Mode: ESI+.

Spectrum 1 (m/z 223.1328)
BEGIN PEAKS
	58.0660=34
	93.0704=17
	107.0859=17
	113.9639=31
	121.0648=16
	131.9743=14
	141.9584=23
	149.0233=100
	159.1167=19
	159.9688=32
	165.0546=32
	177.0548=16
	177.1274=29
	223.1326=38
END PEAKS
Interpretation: Ion C13H19O3+, likely [M+H]+ of C13H18O3; structure open. Much of the strong signal is not assigned to this ion. Eluted at 4.5 min.

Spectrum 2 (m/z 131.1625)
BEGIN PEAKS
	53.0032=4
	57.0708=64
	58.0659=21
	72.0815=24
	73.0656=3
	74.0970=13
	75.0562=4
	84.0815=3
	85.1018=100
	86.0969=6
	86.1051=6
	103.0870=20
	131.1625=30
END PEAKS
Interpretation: Ion formula probably C8H20N+. Class: Organonitrogen compounds. The selected precursor is its M+1 isotope peak. Estimated probability 0.88. Eluted at 4.6 min.

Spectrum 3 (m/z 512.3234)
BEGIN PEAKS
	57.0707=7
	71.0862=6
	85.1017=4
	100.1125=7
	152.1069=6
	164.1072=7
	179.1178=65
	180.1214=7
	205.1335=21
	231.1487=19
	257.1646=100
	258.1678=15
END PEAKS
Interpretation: Low-mass fragments fit 164.1072 C10H14NO+, 152.1069 C9H14NO+, 100.1125 C6H14N+. Eluted at 4.6 min.

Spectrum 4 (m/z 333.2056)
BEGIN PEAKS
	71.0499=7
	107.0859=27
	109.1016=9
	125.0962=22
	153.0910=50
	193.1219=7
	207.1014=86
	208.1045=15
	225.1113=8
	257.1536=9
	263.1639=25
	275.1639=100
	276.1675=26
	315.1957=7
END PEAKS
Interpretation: [M+H]+ of C20H28O4; a weak lead is Cannabichromanon, CCCCCc1cc(O)c2c(c1)OC(C)(C)C(CCC(C)=O)C2=O or something close to it. Class: Benzopyrans. Estimated probability 0.52. Eluted at 4.8 min.
Structure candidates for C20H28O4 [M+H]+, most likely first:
- 47% Cannabichromanon, CCCCCc1cc(O)c2c(c1)OC(C)(C)C(CCC(C)=O)C2=O
- 53% other
Peak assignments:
- 71.0499 C4H7O+
- 107.0859 C8H11+
- 109.1016 C8H13+
- 125.0962 C8H13O+
- 153.0910 C9H13O2+
- 193.1219 C12H17O2+
- 207.1014 C12H15O3+
- 225.1113 C12H17O4+
- 257.1536 C17H21O2+
- 263.1639 C16H23O3+
- 275.1639 C17H23O3+
- 315.1957 C20H27O3+

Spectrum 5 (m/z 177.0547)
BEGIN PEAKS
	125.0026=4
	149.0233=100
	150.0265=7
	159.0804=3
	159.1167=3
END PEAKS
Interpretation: Ion C10H9O3+, likely [M+H]+ of C10H8O3; structure open. This scan alone may not settle the call. Estimated probability 0.81. Eluted at 4.9 min.
Peak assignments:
- 149.0233 C8H5O3+

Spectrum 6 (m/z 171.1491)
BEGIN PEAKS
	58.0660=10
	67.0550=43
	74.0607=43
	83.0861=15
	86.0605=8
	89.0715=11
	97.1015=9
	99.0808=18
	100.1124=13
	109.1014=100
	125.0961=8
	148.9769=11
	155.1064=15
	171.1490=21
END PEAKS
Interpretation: Ion C9H19N2O+, likely [M+H]+ of C9H18N2O; structure open. Estimated probability 0.84. Eluted at 4.9 min.
Peak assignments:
- 58.0660 C3H8N+
- 67.0550 C5H7+
- 74.0607 C3H8NO+
- 83.0861 C6H11+
- 86.0605 C4H8NO+
- 89.0715 C3H9N2O+
- 97.1015 C7H13+
- 99.0808 C6H11O+
- 100.1124 C6H14N+
- 109.1014 C8H13+
- 125.0961 C8H13O+
- 171.1490 precursor

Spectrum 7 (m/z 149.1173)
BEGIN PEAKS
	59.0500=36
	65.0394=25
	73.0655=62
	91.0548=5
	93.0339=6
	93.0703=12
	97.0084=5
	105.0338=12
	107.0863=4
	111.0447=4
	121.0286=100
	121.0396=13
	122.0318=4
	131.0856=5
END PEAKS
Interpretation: Ion formula probably C7H17O3+. Eluted at 4.9 min.

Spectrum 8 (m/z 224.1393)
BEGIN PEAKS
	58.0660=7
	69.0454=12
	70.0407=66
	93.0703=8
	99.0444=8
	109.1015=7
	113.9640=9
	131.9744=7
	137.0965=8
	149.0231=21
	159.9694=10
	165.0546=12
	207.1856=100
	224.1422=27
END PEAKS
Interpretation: Low-mass fragments fit 137.0965 C9H13O+, 109.1015 C8H13+, 99.0444 C5H7O2+, 93.0703 C7H9+. Eluted at 5.1 min.

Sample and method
Study organism: Water
Study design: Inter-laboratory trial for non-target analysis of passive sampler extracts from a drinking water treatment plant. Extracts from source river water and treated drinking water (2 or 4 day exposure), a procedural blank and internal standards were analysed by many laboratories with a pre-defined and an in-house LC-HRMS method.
Sample: method: in-house method, reversed-phase LC-HRMS; material: drinking water passive sampler extract
Keywords: Network
